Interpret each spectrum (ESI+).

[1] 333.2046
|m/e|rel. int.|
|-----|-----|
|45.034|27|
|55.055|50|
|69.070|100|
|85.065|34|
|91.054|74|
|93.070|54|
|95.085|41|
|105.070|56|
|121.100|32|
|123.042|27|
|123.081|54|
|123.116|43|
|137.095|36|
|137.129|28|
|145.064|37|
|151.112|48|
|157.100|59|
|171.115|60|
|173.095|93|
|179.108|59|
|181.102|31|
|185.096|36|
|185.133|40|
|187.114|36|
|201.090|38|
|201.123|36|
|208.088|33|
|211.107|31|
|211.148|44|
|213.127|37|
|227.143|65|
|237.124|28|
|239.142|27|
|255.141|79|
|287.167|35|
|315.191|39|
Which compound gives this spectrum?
Ion C20H29O4+, likely [M+H]+ of C20H28O4; structure open. Eluted at 11.6 min.
Peaks:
  45.034 C2H5O+
  55.055 C4H7+
  69.070 C5H9+
  85.065 C5H9O+
  91.054 C7H7+
  93.070 C7H9+
  95.085 C7H11+
  105.070 C8H9+
  123.081 C8H11O+
  123.116 C9H15+
  137.095 C9H13O+
  145.064 C10H9O+
  151.112 C10H15O+
  179.108 C11H15O2+
  185.096 C13H13O+
  185.133 C14H17+
  211.148 C16H19+
  213.127 C15H17O+
  227.143 C16H19O+

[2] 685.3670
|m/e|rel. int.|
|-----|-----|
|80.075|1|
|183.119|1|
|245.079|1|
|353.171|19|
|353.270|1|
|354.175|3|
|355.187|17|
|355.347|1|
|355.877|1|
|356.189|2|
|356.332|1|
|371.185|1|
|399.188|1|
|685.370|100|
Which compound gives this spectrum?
Ion formula probably C40H54NaO8+. This ion alone may not settle the call. Eluted at 10.2 min.

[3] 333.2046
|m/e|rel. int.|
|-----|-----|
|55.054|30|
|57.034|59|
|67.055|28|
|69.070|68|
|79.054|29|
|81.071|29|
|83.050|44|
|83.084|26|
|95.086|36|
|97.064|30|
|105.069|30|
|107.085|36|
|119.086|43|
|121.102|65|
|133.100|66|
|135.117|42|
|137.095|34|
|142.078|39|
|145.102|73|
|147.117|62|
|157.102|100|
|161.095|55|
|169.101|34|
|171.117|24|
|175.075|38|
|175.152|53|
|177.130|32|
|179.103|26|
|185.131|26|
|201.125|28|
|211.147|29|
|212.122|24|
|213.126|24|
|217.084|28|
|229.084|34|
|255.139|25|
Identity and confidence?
Ion C20H29O4+, likely [M+H]+ of C20H28O4; structure open. Eluted at 10.9 min.
Peaks:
  55.054 C4H7+
  57.034 C3H5O+
  67.055 C5H7+
  69.070 C5H9+
  79.054 C6H7+
  83.050 C5H7O+
  95.086 C7H11+
  97.064 C6H9O+
  105.069 C8H9+
  107.085 C8H11+
  119.086 C9H11+
  135.117 C10H15+
  142.078 C11H10+•
  147.117 C11H15+
  157.102 C12H13+
  161.095 C11H13O+
  169.101 C13H13+
  171.117 C13H15+
  175.075 C11H11O2+
  255.139 C17H19O2+

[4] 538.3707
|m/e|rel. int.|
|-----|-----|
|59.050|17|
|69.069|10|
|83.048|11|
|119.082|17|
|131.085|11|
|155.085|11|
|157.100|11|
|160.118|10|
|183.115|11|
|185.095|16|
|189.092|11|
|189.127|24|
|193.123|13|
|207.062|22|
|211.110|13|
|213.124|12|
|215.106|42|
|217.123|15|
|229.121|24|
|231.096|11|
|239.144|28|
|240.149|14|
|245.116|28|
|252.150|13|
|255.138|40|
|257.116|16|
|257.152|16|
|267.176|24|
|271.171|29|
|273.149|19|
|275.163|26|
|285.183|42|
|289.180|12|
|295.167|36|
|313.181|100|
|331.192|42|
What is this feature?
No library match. No formula scored well. By mass alone: 155.085 C12H11+, 131.085 C10H11+, 119.082 C4H11N2O2+. Eluted at 11.3 min.

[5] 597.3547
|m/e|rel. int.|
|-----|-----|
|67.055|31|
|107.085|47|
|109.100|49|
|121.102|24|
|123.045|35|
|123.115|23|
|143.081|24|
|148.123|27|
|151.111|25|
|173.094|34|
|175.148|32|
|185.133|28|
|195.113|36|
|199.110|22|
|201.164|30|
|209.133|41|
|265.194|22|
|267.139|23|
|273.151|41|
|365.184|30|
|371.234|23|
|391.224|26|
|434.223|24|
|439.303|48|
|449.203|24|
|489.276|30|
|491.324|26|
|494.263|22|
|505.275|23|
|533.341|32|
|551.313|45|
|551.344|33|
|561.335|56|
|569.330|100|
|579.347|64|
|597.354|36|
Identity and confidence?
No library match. No formula scored well. Mass differences fit H2O to 579.347, 2 H2O to 561.335, CH2O2 + H2O to 533.341. By mass alone: 123.045 C7H7O2+, 67.055 C5H7+. Eluted at 11.1 min.

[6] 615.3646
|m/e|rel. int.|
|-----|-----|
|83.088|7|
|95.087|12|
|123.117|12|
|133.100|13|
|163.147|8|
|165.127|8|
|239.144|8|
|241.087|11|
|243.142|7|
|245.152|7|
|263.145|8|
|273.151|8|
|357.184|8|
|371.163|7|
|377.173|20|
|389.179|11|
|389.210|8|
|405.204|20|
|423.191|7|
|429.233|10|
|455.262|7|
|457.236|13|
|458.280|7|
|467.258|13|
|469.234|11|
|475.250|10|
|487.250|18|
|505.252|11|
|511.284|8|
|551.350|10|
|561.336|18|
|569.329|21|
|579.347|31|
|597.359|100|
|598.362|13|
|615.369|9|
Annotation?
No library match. No formula scored well. Mass differences fit 2 H2O to 579.347, 3 H2O to 561.336. By mass alone: 123.117 C9H15+. Eluted at 11.1 min.

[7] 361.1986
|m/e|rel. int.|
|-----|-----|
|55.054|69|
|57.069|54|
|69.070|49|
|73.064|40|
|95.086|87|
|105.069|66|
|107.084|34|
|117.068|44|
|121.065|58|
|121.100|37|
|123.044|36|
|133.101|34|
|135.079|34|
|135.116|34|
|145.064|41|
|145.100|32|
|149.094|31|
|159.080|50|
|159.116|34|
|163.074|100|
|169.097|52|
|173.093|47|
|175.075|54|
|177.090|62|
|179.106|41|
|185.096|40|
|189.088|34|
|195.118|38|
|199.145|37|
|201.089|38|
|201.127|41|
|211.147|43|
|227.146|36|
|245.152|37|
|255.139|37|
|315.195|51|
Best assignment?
Ion formula probably C21H29O5+. Eluted at 10.6 min.

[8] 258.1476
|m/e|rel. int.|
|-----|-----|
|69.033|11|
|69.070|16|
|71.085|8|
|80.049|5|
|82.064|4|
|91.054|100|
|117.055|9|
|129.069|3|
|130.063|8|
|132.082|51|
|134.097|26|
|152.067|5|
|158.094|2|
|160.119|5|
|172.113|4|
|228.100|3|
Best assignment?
Ion C16H20NO2+, likely [M+H]+ of C16H19NO2; structure open. Eluted at 11.3 min.
Peaks:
  69.033 C4H5O+
  69.070 C5H9+
  71.085 C5H11+
  80.049 C5H6N+
  82.064 C5H8N+
  91.054 C7H7+
  132.082 C9H10N+
  134.097 C9H12N+

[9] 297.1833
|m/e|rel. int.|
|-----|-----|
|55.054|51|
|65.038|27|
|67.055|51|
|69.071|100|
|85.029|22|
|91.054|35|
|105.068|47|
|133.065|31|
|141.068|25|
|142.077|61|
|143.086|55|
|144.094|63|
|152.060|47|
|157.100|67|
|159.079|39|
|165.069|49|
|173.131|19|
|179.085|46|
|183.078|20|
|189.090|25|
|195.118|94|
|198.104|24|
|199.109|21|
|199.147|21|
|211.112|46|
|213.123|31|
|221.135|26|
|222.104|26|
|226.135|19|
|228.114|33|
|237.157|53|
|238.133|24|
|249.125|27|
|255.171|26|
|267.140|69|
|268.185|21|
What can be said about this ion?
Ion formula probably C20H25O2+. Eluted at 10.6 min.

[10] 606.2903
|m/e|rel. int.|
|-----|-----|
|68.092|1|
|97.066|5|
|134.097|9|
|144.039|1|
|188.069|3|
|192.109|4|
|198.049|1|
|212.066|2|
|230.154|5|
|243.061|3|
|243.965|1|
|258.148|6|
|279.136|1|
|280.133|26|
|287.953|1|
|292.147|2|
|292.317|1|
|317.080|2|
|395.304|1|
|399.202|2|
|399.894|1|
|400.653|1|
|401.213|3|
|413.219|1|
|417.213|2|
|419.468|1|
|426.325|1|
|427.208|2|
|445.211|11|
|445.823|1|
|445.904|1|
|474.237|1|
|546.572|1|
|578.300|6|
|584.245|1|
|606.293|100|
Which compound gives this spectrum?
Ion C35H41N3NaO5+, likely [M+Na]+ of C35H41N3O5; structure open. Class: Peptidomimetics. This ion alone may not settle the call. Eluted at 11.3 min.
Peaks:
  134.097 C9H12N+
  188.069 C9H11NNaO2+
  198.049 C5H9N3NaO4+
  212.066 C8H10N3O4+
  230.154 C15H20NO+
  243.061 C10H10N3NaO3+•
  258.148 C16H20NO2+
  279.136 C17H20NaO2+
  280.133 C18H18NO2+
  317.080 C20H13O4+
  401.213 C27H29O3+
  578.300 C34H41N3NaO4+
  606.293 C35H41N3NaO5+ precursor

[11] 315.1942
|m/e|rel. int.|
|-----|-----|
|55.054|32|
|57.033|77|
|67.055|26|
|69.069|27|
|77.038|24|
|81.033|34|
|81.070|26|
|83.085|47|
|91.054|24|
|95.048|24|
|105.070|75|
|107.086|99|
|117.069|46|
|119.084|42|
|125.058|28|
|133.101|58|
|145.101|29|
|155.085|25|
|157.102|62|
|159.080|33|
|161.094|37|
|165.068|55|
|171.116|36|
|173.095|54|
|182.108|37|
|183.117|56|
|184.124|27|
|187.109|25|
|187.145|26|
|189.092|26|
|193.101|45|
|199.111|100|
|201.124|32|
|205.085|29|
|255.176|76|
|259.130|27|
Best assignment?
The ion is C20H27O3+. Eluted at 11.3 min.
Peaks:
  55.054 C4H7+
  57.033 C3H5O+
  67.055 C5H7+
  69.069 C5H9+
  81.033 C5H5O+
  81.070 C6H9+
  83.085 C6H11+
  91.054 C7H7+
  105.070 C8H9+
  107.086 C8H11+
  117.069 C9H9+
  133.101 C10H13+
  145.101 C11H13+
  155.085 C12H11+
  157.102 C12H13+
  159.080 C11H11O+
  171.116 C13H15+
  183.117 C14H15+
  184.124 C14H16+•
  189.092 C12H13O2+
  255.176 C18H23O+

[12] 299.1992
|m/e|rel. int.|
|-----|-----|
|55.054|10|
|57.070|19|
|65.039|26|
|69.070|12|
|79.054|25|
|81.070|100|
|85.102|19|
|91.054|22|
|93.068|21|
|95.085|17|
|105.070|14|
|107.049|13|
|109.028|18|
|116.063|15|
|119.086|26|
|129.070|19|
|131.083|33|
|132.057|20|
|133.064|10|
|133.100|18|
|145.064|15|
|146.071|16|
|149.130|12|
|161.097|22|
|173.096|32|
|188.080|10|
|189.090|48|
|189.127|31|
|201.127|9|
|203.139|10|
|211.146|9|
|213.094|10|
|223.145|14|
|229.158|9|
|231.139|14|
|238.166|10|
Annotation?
The ion is C20H27O2+. A better scan would help confirm this. Eluted at 11.9 min.
Peaks:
  55.054 C4H7+
  57.070 C4H9+
  65.039 C5H5+
  69.070 C5H9+
  79.054 C6H7+
  81.070 C6H9+
  85.102 C6H13+
  91.054 C7H7+
  95.085 C7H11+
  105.070 C8H9+
  107.049 C7H7O+
  109.028 C6H5O2+
  116.063 C9H8+•
  119.086 C9H11+
  129.070 C10H9+
  132.057 C9H8O+•
  161.097 C11H13O+
  173.096 C12H13O+
  189.090 C12H13O2+
  189.127 C13H17O+
  201.127 C14H17O+
  229.158 C16H21O+

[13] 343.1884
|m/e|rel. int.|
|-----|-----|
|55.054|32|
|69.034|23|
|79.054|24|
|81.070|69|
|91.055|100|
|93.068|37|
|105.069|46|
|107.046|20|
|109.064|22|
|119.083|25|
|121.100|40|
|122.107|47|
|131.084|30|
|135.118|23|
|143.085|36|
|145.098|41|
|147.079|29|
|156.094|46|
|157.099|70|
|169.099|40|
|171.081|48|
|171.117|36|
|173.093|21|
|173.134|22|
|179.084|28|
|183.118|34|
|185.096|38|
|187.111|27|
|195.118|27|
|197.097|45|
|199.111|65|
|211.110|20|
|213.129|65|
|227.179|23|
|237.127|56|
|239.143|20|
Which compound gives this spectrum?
Ion formula probably C21H27O4+. Eluted at 10.6 min.
Peaks:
  55.054 C4H7+
  69.034 C4H5O+
  79.054 C6H7+
  81.070 C6H9+
  91.055 C7H7+
  105.069 C8H9+
  135.118 C10H15+
  143.085 C11H11+
  156.094 C12H12+•
  171.081 C12H11O+
  171.117 C13H15+
  185.096 C13H13O+
  187.111 C13H15O+
  195.118 C15H15+
  197.097 C14H13O+
  199.111 C14H15O+
  227.179 C17H23+
  237.127 C17H17O+
  239.143 C17H19O+

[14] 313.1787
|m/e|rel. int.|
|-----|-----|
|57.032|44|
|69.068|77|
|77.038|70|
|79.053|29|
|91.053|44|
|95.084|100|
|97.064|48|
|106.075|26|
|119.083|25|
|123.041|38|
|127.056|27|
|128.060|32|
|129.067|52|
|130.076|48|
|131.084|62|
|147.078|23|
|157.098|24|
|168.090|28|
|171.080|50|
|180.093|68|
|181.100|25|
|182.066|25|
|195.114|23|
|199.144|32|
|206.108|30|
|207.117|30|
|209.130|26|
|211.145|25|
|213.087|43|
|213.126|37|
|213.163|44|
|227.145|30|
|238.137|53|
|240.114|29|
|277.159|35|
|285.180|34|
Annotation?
Ion formula probably C20H25O3+. Eluted at 11.0 min.

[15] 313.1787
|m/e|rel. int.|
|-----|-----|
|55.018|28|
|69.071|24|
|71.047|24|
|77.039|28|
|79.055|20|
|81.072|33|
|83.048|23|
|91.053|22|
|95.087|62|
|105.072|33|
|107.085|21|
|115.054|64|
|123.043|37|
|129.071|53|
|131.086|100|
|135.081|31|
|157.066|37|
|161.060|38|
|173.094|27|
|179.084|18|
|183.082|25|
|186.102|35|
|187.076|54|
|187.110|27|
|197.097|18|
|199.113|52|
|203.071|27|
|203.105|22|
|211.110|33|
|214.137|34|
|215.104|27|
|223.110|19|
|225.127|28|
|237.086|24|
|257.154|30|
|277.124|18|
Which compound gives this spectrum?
The ion is C20H25O3+. Eluted at 10.3 min.

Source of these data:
Sample origin: Sandwithia guyanensis
Instrument: 6520 Quadrupole Time-of-Flight LC/MS
Study design: Untargeted LC-MS/MS profiling of a Sandwithia guyanensis bark extract and its chromatographic fractions. The runs are fractions of one extract, so no group comparison is designed.
Preparation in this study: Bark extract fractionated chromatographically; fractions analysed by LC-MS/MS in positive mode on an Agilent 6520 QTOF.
Sample metadata: fraction: F6; material: bark
Project: Sandwithia guyanensis extract and fractions
MassIVE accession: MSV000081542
